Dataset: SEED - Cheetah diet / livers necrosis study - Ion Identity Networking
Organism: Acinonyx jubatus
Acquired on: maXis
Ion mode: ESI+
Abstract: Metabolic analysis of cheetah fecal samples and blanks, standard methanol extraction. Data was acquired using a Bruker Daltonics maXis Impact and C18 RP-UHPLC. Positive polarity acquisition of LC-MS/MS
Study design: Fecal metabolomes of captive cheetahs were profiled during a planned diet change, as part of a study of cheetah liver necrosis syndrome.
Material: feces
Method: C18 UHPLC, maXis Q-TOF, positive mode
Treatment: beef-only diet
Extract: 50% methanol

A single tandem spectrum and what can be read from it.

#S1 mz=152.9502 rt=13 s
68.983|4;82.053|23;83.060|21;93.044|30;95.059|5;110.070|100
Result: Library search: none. No formula scored well.
